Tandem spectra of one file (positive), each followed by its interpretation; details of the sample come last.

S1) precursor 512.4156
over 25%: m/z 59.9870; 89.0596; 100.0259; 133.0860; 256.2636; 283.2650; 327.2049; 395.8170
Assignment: Tentative composition C26H58NO8+. A better scan would help confirm this. Estimated probability 0.89. The spectrum may be mixed. It comes off at 14.8 min. Collision energy 30.

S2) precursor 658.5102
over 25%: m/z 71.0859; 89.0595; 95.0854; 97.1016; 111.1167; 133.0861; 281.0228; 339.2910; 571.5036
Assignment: Peaks explained: 133.0861 C6H13O3+, 111.1167 C8H15+, 97.1016 C7H13+, 89.0595 C4H9O2+. Tentative composition C33H72NO11+. Estimated probability 0.75. The spectrum may be mixed. It comes off at 14.8 min. Collision energy 30.

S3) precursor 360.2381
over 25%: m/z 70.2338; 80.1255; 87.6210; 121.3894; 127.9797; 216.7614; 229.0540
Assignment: Tentative composition C18H34NO6+. A better scan would help confirm this. Some main peaks are unassigned, so the spectrum may be mixed. The spectrum may be mixed. It comes off at 14.8 min. Collision energy 30.

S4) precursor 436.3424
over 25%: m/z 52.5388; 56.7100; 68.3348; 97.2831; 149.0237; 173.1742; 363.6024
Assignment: Ion formula C26H46NO4+; adduct and structure open. A better scan would help confirm this. Some main peaks are unassigned, so the spectrum may be mixed. It comes off at 14.8 min. Collision energy 30.

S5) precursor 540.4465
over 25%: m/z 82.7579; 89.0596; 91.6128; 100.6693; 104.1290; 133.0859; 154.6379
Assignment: C28H62NO8+; most likely C28H58O8 as [M+NH4]+. No structure assigned. Some main peaks are unassigned, so the spectrum may be mixed. It comes off at 14.8 min. Collision energy 30.

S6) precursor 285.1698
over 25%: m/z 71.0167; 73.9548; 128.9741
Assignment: Tentative composition C15H25O5+. Another ion of the same compound would help confirm this. Some main peaks are unassigned, so the spectrum may be mixed. It comes off at 14.8 min. Collision energy 30.

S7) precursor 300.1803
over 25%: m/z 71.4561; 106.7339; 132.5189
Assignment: Tentative composition C15H26NO5+. A better scan would help confirm this. Some main peaks are unassigned, so the spectrum may be mixed. It comes off at 14.8 min. Collision energy 30.

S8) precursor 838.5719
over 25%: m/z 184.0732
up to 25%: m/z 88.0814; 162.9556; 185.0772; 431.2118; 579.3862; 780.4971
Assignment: Tentative composition C45H86KNO8P+. It comes off at 14.8 min. Collision energy 30.

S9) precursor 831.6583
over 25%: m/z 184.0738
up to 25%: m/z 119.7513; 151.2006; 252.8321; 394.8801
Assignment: Probably PC 38:2, C46H88NO8P, as [M+NH4]+. Estimated probability 0.74. It comes off at 14.8 min. Collision energy 30.

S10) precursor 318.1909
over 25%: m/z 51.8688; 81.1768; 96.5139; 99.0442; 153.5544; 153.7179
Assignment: Ion formula C15H28NO6+; adduct and structure open. A better scan would help confirm this. Some main peaks are unassigned, so the spectrum may be mixed. It comes off at 14.8 min. Collision energy 30.

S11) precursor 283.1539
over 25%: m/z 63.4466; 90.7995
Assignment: Tentative composition C15H23O5+. Another ion of the same compound would help confirm this. Some main peaks are unassigned, so the spectrum may be mixed. It comes off at 14.8 min. Collision energy 30.

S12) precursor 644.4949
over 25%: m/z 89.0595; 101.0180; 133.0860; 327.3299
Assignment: Tentatively CCCCCCCCCCCCOCCOCCOCCOCCOCCOCCOCCOCCOCCOCCO or a related isomer (C32H66O11, [M+NH4]+). Class: Organooxygen compounds. Estimated probability 0.51. It comes off at 14.8 min. Collision energy 30.
Candidates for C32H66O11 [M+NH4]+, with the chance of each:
  0.51 CCCCCCCCCCCCOCCOCCOCCOCCOCCOCCOCCOCCOCCOCCO
  0.49 something else

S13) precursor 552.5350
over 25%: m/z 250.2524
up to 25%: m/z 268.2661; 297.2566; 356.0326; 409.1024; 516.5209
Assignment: Tentatively the lipid Cer 35:1;O2 (C35H69NO3, [M+H]+). Estimated probability 0.51. It comes off at 14.8 min. Collision energy 30.

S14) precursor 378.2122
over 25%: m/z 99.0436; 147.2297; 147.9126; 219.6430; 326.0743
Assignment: Tentative composition C17H32NO8+. A better scan would help confirm this. Some main peaks are unassigned, so the spectrum may be mixed. It comes off at 14.8 min. Collision energy 30.

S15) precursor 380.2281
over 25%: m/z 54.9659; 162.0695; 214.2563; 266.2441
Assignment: Tentative composition C17H34NO8+. Another ion of the same compound would help confirm this. Some main peaks are unassigned, so the spectrum may be mixed. It comes off at 14.8 min. Collision energy 30.

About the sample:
Organism: Caenorhabditis elegans
Acquired on: Thermo Orbitrap ID-X Tribrid
Medium: NGM plates with OP50, 51 mM NaCl
Genotype: wild type
Method: positive mode lipidomics, C18
Material: whole worms (day 1 adults)
Time: day 1 adult
This injection: sample source: C.Elegans tissue
Data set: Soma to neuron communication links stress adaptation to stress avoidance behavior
